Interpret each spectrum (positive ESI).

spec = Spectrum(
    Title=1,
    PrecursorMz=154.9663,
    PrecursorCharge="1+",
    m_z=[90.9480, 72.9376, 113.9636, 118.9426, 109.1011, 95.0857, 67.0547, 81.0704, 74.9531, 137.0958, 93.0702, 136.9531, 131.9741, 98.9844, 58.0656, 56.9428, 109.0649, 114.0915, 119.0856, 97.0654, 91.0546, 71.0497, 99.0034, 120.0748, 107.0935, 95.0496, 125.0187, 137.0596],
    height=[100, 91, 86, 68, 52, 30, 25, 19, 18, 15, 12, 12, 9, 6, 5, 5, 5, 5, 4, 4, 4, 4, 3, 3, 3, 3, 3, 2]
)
Likely iron adduct ion: FeC4H5NO2+. tR 6.3 min.

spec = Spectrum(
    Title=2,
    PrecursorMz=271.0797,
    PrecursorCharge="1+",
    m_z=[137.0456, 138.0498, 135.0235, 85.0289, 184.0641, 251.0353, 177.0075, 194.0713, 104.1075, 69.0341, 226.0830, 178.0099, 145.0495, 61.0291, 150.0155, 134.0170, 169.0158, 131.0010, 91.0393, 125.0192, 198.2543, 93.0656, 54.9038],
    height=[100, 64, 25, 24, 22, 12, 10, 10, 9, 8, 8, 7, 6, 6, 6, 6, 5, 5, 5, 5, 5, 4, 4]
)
Tentative composition C12H15O7+. Another ion of the same compound would help confirm this. tR 1.9 min.

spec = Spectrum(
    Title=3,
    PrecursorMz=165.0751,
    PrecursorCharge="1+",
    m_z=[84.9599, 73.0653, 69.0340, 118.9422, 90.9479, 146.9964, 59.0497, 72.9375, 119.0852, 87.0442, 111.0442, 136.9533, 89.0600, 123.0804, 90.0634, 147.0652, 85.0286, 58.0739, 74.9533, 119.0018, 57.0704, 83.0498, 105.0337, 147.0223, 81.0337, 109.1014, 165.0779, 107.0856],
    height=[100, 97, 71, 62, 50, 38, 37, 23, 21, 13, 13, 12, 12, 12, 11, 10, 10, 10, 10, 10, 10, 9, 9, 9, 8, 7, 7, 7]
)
Ion C6H13O5+, likely [M+H]+ of C6H12O5; structure open. Much of the strong signal is not assigned to this ion. tR 3.8 min.

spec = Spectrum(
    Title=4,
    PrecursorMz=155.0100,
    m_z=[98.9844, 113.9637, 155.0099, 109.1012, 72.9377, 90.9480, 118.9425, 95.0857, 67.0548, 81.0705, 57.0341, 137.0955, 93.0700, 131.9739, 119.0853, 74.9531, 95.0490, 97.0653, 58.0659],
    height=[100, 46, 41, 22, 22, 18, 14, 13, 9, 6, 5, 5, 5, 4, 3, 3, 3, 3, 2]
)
Ion formula C3H8O5P+; adduct and structure open. tR 2.4 min.

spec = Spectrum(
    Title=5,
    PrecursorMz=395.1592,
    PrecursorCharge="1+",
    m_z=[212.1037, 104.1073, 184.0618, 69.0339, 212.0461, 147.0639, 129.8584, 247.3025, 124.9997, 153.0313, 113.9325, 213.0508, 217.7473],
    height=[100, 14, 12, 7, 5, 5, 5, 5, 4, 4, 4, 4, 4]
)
Fragments with one fitting formula: 104.1073 C5H14NO+, 69.0339 C4H5O+. tR 1.8 min.

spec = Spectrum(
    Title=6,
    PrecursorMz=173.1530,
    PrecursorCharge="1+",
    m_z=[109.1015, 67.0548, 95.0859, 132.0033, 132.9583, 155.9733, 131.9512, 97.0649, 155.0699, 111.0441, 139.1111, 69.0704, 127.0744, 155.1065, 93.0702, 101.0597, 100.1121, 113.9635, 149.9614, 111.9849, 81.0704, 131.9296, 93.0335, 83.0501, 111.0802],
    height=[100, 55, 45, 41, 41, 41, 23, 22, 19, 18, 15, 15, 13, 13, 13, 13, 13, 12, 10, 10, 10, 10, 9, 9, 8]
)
Ion C10H21O2+, likely [M+H]+ of C10H20O2; structure open. tR 5.0 min.

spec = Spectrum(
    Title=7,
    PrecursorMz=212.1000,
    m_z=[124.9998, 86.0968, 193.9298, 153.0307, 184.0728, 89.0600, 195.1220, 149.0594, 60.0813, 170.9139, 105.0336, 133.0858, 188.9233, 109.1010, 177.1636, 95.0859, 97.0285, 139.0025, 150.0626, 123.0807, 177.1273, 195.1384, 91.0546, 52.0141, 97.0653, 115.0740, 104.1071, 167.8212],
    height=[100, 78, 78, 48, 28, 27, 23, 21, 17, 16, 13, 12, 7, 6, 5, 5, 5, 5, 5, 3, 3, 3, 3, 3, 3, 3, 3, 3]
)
Fragments with one fitting formula: 133.0858 C6H13O3+, 89.0600 C4H9O2+, 86.0968 C5H12N+, 60.0813 C3H10N+. tR 2.3 min.

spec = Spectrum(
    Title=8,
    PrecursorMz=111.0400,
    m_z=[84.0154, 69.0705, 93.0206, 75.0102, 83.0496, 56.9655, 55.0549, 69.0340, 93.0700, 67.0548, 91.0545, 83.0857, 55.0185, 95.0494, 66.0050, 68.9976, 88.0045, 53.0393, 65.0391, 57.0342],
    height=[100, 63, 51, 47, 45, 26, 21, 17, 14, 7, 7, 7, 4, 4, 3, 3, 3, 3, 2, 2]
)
Unknown. tR 2.0 min.

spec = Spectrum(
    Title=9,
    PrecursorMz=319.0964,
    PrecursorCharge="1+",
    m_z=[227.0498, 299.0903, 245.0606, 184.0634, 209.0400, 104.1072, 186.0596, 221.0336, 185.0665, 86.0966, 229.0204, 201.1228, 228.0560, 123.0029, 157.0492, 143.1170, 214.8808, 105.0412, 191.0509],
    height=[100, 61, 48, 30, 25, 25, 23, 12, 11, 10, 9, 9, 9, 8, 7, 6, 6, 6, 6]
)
Losses from the precursor: HF to 299.0903. Fragments with one fitting formula: 104.1072 C5H14NO+, 86.0966 C5H12N+. tR 1.8 min.

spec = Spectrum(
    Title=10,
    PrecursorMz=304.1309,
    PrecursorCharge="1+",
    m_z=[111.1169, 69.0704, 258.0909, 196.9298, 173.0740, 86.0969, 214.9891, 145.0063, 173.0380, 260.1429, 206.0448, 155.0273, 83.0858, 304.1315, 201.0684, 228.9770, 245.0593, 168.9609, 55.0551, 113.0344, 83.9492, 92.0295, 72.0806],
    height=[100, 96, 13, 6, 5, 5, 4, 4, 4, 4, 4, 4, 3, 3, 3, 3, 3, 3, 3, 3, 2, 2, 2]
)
Losses from the precursor: C2H6O to 258.0909. Fragments with one fitting formula: 111.1169 C8H15+, 69.0704 C5H9+. Tentative formulas, best first: C12H22N3O4S+, score 0.22; C20H18NO2+, score 0.10. tR 2.1 min.

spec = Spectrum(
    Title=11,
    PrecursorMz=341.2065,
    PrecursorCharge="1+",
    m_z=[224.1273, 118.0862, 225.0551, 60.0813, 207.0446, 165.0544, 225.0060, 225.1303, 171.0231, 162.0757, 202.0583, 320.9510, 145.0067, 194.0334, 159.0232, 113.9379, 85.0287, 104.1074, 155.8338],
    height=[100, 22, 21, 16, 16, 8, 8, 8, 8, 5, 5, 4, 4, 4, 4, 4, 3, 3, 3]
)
Fragments with one fitting formula: 118.0862 C5H12NO2+, 60.0813 C3H10N+. Tentative formulas, best first: C17H29N2O5+, score 0.41. tR 1.8 min.

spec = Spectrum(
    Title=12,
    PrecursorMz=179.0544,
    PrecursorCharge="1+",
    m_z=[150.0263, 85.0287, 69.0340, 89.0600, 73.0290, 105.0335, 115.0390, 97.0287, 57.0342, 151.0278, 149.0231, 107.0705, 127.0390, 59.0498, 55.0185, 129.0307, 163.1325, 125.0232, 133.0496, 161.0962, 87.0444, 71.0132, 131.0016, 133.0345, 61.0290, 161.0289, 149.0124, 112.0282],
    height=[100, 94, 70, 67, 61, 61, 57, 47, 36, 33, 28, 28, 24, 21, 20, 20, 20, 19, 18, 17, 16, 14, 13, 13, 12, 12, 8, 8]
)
Ion C6H11O6+, likely [M+H]+ of C6H10O6; structure open. tR 1.8 min.
Candidates for C6H10O6 [M+H]+, with the chance of each: 0.21 Glucono-1,5-lactone, O=C1OC(CO)C(O)C(O)C1O | 0.19 2,6-dioxabicyclo[3.2.1]octane-3,4,7,8-tetrol, OC1OC2C(O)OC(C1O)C2O | 0.08 2,3,3a,5,6,6a-hexahydrofuro[3,2-b]furan-2,3,5,6-tetrol, OC1OC2C(O)C(O)OC2C1O | 0.52 not listed
Peak assignments: 133.0496 = C5H9O4+ | 125.0232 = C6H5O3+ | 115.0390 = C5H7O3+ | 107.0705 = C4H11O3+ | 97.0287 = C5H5O2+ | 89.0600 = C4H9O2+ | 87.0444 = C4H7O2+ | 85.0287 = C4H5O2+ | 73.0290 = C3H5O2+ | 71.0132 = C3H3O2+ | 69.0340 = C4H5O+ | 61.0290 = C2H5O2+ | 59.0498 = C3H7O+ | 57.0342 = C3H5O+ | 55.0185 = C3H3O+

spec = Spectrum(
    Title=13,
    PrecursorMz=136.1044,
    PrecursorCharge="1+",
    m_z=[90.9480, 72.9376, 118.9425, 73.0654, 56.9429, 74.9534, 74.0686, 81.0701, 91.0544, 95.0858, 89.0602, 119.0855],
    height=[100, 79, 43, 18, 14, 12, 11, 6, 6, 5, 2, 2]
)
Tentative composition C6H15O3+. The selected precursor is its M+1 isotope peak. tR 6.3 min.

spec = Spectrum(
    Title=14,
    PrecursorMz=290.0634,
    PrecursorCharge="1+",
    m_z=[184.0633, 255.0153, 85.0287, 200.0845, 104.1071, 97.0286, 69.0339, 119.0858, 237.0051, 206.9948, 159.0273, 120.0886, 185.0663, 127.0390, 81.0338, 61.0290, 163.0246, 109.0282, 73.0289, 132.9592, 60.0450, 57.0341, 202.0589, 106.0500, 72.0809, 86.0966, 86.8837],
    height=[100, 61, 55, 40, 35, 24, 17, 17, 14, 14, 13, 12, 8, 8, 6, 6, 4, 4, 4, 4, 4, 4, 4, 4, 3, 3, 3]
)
Fragments with one fitting formula: 127.0390 C6H7O3+, 104.1071 C5H14NO+, 97.0286 C5H5O2+, 85.0287 C4H5O2+, 81.0338 C5H5O+, 69.0339 C4H5O+, 61.0290 C2H5O2+. tR 1.7 min.

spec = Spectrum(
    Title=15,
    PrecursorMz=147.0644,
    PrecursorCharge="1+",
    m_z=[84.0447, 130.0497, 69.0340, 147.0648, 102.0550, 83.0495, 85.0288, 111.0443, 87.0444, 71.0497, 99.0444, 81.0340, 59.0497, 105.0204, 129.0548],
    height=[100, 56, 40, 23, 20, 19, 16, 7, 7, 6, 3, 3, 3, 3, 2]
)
Ion formula C6H11O4+; adduct and structure open. May be an in-source fragment. Much of the strong signal is not assigned to this ion. tR 1.9 min.

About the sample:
The study covers: Bacteria, Fungi
MS platform: Q Exactive Plus
Setting: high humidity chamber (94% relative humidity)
Material: building material coupon swab
Project: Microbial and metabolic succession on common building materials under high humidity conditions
